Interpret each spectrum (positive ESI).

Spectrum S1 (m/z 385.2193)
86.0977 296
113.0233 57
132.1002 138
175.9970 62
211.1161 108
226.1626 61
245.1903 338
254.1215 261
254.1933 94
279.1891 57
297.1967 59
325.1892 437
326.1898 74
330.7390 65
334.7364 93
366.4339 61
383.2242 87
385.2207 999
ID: Low-mass fragments fit 113.0233 C5H5O3+. No confident formula. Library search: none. Eluted at 183 s.

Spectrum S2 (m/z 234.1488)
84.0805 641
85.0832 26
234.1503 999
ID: Low-mass fragments fit 84.0805 C5H10N+. Candidate ion formulas, none certain: C14H20NO2+, score 0.80. Top candidate: [M+H]+ of C14H19NO2. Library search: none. Eluted at 189 s.

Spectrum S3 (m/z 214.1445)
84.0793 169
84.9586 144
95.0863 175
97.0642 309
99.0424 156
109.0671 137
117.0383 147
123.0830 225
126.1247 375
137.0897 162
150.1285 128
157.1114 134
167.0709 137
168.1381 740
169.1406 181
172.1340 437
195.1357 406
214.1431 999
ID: Ion formula C11H20NO3+; adduct and structure open. This scan alone may not settle the call. Eluted at 269 s.

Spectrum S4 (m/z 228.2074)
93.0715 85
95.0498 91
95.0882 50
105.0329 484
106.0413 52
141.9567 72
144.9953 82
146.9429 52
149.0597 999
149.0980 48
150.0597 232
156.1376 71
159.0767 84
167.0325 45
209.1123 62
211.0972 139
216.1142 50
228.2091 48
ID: No confident formula. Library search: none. Eluted at 230 s.

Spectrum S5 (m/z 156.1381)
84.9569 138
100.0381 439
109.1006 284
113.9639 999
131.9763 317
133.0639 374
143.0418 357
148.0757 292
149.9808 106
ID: Ion formula C9H18NO+; adduct and structure open. May be an in-source fragment. Much of the strong signal is not assigned to this ion. Eluted at 293 s.

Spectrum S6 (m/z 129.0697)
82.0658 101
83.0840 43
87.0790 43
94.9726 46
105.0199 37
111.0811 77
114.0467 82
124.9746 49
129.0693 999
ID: Ion formula C10H9+; adduct and structure open. May be an in-source fragment. Eluted at 252 s.

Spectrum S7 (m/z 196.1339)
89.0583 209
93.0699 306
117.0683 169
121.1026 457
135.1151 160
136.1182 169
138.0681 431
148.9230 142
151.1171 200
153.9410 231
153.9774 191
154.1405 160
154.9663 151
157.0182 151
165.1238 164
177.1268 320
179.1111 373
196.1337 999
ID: Losses from the precursor: C2H5NO2 to 121.1026. Low-mass fragments fit 93.0699 C7H9+. No confident formula. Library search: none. Eluted at 256 s.

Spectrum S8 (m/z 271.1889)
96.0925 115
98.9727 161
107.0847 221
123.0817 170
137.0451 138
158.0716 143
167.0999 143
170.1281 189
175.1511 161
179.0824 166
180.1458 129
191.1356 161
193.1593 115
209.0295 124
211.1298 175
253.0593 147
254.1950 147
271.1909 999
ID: Low-mass fragments fit 170.1281 C8H16N3O+. No confident formula. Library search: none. Eluted at 335 s.

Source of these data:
Source: Homo sapiens
Mass spectrometer: maXis 4G
Preparation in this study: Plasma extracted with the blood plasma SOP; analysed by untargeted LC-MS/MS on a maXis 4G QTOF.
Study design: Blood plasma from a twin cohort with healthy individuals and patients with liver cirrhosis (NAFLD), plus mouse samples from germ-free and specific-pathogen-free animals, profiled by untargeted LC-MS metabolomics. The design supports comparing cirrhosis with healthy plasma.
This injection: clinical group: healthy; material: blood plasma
Dataset: Nobel twin study blood plasma
Keywords: blood, serum, twins, NAFLD, Cirrhosis
Accession: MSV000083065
